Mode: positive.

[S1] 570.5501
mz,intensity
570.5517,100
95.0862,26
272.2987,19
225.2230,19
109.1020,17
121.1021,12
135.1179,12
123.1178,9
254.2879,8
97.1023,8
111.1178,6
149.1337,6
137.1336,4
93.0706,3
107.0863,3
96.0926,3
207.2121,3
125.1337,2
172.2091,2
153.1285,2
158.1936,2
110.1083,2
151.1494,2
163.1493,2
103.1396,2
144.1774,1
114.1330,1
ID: Small ions: 163.1493 C12H19+, 153.1285 C10H17O+, 151.1494 C11H19+, 149.1337 C11H17+, 137.1336 C10H17+, 135.1179 C10H15+, 125.1337 C9H17+, 123.1178 C9H15+, 121.1021 C9H13+, 111.1178 C8H15+, 109.1020 C8H13+, 107.0863 C8H11+, 95.0862 C7H11+, 93.0706 C7H9+. tR 970 s.

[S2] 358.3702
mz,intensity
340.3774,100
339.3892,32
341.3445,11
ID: Tentative composition C22H48NO2+. Some main peaks are unassigned, so the spectrum may be mixed. tR 996 s.

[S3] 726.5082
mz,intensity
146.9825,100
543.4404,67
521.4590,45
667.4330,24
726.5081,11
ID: Ion C38H74NNaO8P+, likely [M+Na]+ of C38H74NO8P; structure open. Class: Glycerophospholipids. tR 994 s.
Annotated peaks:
146.9825 C2H5NaO4P+
521.4590 C33H61O4+
543.4404 C33H60NaO4+
667.4330 C35H65NaO8P+ (C3H9N lost)
726.5081 C38H74NNaO8P+ precursor

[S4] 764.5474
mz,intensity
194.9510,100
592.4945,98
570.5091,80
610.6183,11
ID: Tentative composition C40H79NO10P+. This scan alone may not settle the call. tR 973 s.

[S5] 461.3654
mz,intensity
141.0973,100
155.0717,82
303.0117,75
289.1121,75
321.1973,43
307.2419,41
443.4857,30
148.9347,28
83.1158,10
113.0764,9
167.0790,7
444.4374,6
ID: Composition C29H49O4+; not identified further. This scan alone may not settle the call. Some main peaks are unassigned, so the spectrum may be mixed. tR 998 s.

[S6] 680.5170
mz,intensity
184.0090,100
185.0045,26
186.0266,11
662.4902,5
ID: Tentative composition C36H73NO8P+. The selected precursor is its M+2 isotope peak. tR 977 s.

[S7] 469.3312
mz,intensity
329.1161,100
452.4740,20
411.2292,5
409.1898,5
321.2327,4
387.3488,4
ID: Tentative composition C28H46NaO4+. This scan alone may not settle the call. Some main peaks are unassigned, so the spectrum may be mixed. tR 984 s.

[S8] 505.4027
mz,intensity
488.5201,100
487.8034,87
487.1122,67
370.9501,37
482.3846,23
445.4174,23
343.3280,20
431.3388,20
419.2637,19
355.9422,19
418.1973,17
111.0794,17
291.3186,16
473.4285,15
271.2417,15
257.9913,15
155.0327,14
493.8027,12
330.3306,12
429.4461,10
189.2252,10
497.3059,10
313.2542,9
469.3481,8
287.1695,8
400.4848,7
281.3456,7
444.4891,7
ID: Tentative composition C30H53N2O4+. This scan alone may not settle the call. Some main peaks are unassigned, so the spectrum may be mixed. tR 983 s.

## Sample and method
Sample origin: Homo sapiens
Acquired on: LTQ Orbitrap Velos
Run details: strain: HEK293T; material: cells; treatment: viral protein orf7b plasmid; time: 48 h
Project: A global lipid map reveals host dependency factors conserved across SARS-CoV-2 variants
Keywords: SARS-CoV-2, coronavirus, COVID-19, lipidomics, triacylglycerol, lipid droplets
